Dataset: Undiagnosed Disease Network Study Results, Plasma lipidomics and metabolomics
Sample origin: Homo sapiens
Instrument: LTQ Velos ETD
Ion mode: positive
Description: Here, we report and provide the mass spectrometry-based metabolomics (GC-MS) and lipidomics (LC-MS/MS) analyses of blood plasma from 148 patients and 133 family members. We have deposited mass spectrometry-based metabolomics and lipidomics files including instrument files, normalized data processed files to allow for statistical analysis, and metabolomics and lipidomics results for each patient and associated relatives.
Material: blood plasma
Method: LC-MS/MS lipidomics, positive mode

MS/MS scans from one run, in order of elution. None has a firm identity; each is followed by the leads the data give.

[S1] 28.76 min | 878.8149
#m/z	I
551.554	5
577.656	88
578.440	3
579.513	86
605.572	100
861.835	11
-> Composition C55H108NO6+; not identified further. A better scan would help confirm this.

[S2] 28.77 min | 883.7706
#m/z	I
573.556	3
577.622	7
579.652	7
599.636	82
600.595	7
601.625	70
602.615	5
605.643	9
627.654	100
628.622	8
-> Composition C55H104NaO6+; not identified further. A better scan would help confirm this.

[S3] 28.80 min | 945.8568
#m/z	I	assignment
573.471	8
574.450	8
575.575	25	C39H75O2+
576.582	24
601.557	55	C40H73O3+
602.663	35
603.662	35
604.695	38
623.541	7
645.640	100
646.639	97
647.730	61
648.648	47
661.526	11	C40H71NO6+•
662.767	7
663.664	10	C44H87O3+
671.698	29
672.718	24
673.737	9
674.681	8	C45H88NO2+
871.881	8
885.007	20
885.854	32	C58H111NO4+•
887.618	9
910.953	14
926.981	12
927.944	73
928.948	68
-> Tentative composition C59H113N2O6+. Another ion of the same compound would help confirm this. Confidence 0.83.

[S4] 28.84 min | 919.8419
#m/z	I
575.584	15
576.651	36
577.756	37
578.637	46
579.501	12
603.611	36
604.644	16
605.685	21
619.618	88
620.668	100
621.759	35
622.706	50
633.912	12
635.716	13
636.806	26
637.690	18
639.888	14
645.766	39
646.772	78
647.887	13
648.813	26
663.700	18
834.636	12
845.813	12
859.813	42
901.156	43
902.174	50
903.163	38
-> Tentative composition C57H111N2O6+. Another ion of the same compound would help confirm this.

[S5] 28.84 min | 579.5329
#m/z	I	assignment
93.069	2
95.085	54	C7H11+
96.089	2
97.101	21	C7H13+
109.101	39	C8H13+
110.104	2
111.117	10	C8H15+
121.101	3	C9H13+
122.104	1
123.117	22	C9H15+
125.132	3	C9H17+
135.117	3	C10H15+
137.132	11	C10H17+
149.132	1
151.148	4	C11H19+
165.164	3	C12H21+
179.179	1
221.226	3	C16H29+
239.237	15	C16H31O+
240.241	1
249.258	2	C18H33+
265.253	1
266.255	2
267.268	8	C18H35O+
579.533	100	precursor
-> Tentative composition C37H71O4+.

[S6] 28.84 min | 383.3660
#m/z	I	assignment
95.085	4	C7H11+
97.101	2	C7H13+
109.101	6	C8H13+
121.101	3	C9H13+
123.117	3	C9H15+
133.101	2	C10H13+
135.117	10	C10H15+
137.132	2	C10H17+
147.117	12	C11H15+
149.132	7	C11H17+
161.132	13	C12H17+
163.148	4	C12H19+
175.148	6	C13H19+
189.164	5	C14H21+
201.164	2	C15H21+
203.179	5	C15H23+
215.179	5	C16H23+
217.195	3	C16H25+
229.195	4	C17H25+
233.226	2	C17H29+
243.210	5	C18H27+
247.242	4	C18H31+
257.226	5	C19H29+
261.257	2	C19H33+
273.257	5	C20H33+
287.273	3	C21H35+ (loss of C7H12)
301.288	3	C22H37+ (loss of C6H10)
383.365	100	precursor
-> Composition C28H47+; not identified further. Likely class: Steroids and steroid derivatives. Confidence 1.00.
Ranked candidates: Campesterol, CC(C)C(C)CCC(C)C1CCC2C3CC=C4CC(O)CCC4(C)C3CCC12C as [M+H-H2O]+: 30% | 6alpha-hydroxycampestanol, CC(C)C(C)CCC(C)C1CCC2C3CC(O)C4CC(O)CCC4(C)C3CCC12C as [M+H-2H2O]+: 4% | something else: 66%

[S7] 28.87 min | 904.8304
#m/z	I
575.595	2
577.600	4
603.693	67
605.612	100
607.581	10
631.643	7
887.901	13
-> Tentative composition C57H110NO6+. A better scan would help confirm this. Confidence 0.86.

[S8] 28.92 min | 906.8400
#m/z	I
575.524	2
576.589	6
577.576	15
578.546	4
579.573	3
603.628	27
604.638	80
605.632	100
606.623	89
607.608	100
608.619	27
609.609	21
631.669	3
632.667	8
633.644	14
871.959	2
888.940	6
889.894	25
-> Tentative composition C57H110NO6+. What was isolated is the M+2 isotope of that ion.

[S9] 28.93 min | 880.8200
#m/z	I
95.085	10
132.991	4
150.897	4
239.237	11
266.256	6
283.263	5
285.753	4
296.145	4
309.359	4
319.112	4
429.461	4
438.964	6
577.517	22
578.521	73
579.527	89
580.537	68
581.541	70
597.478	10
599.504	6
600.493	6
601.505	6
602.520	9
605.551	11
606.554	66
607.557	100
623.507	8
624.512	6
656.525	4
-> Composition C55H108NO6+; not identified further. What was isolated is the M+2 isotope of that ion.

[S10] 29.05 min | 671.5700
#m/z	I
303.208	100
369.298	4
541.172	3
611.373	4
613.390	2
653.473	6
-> A weak lead: CE 18:2, C45H76O2, [M+Na]+. A better scan would help confirm this. Confidence 0.53.

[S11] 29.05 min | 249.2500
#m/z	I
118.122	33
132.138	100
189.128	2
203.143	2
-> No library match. No formula scored well.

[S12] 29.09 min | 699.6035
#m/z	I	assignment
95.085	2
109.101	2
135.117	2
147.117	4	C11H15+
149.132	3
161.132	4	C12H17+
303.229	100	C18H32NaO2+
304.233	11
397.383	13	C29H49+
699.604	93	precursor
-> Likely SE 29:1/18:2, CCCCCC=CCC=CCCCCCCCC(=O)OC1CCC2(C)C(=CCC3C2CCC2(C)C(C(C)CCC(CC)C(C)C)CCC32)C1 or a close isomer (C47H80O2, [M+Na]+). Confidence 0.79.
Ranked candidates for C47H80O2 [M+Na]+: SE 29:1/18:2, CCCCCC=CCC=CCCCCCCCC(=O)OC1CCC2(C)C(=CCC3C2CCC2(C)C(C(C)CCC(CC)C(C)C)CCC32)C1: 79% | something else: 21%

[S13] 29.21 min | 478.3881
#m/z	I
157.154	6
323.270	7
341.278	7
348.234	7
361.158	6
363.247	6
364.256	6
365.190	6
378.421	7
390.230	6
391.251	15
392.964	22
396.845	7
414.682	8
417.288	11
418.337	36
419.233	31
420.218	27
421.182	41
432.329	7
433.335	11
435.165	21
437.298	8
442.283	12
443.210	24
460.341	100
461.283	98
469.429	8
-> Tentative composition C29H52NO4+. A better scan would help confirm this.

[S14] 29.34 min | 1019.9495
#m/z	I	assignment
95.085	12	C7H11+
107.085	5	C8H11+
109.101	12	C8H13+
111.117	4	C8H15+
121.101	7	C9H13+
123.117	5	C9H15+
133.101	5	C10H13+
135.117	11	C10H15+
147.117	15	C11H15+
149.132	11	C11H17+
161.132	16	C12H17+
163.148	5	C12H19+
175.148	10	C13H19+
189.164	5	C14H21+
215.179	4	C16H23+
219.211	4	C16H27+
233.226	5	C17H29+
243.210	7	C18H27+
247.242	5	C18H31+
259.242	5	C19H31+
287.273	6	C21H35+
367.335	4	C27H43+
369.351	41	C27H45+
689.623	10	C48H81O2+
697.667	6	C51H85+
737.696	12	C54H89+
743.671	6	C52H87O2+
1019.950	100	precursor
-> Likely formula C72H122O2 ([M+H]+, ion C72H123O2+). A better scan would help confirm this. Confidence 0.71.
Ranked candidates for C72H122O2 [M+H]+: CC(C)CCCC(C)C1CCC2C3CC=C4CC(CCCCCCCCC=CCCCCCCCC(=O)OC5CCC6(C)C(=CCC7C6CCC6(C)C(C(C)CCCC(C)C)CCC76)C5)CCC4(C)C3CCC12C: 25% | something else: 75%

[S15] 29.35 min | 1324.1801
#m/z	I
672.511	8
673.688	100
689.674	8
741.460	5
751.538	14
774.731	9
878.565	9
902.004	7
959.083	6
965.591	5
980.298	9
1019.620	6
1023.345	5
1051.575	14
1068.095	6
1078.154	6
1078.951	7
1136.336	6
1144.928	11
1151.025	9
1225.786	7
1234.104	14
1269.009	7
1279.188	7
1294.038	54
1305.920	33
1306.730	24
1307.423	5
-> Tentative composition C90H156NaO4+. Another ion of the same compound would help confirm this.

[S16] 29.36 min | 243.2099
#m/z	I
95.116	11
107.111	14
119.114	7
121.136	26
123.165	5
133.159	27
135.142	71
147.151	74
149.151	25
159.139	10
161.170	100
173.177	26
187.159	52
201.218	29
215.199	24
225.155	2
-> Composition C18H27+; not identified further. A better scan would help confirm this. Much of the strong signal is not assigned to this ion.

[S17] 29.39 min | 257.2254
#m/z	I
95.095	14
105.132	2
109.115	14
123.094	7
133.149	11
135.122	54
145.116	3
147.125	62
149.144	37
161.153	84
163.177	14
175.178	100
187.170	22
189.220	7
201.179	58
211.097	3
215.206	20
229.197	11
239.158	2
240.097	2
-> Composition C19H29+; not identified further. A better scan would help confirm this. Much of the strong signal is not assigned to this ion.

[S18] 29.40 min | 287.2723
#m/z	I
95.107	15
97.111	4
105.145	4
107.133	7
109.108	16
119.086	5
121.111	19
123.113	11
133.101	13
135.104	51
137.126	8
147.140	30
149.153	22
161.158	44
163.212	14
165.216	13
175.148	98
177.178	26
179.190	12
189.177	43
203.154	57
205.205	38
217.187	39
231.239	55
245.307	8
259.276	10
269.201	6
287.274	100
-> Composition C21H35+; not identified further. A better scan would help confirm this. Much of the strong signal is not assigned to this ion.

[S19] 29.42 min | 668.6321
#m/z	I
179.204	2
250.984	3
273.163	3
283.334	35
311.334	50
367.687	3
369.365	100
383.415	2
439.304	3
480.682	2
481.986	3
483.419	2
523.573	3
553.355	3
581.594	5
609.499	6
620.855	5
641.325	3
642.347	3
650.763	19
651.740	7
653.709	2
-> Tentative composition C45H82NO2+. A better scan would help confirm this.
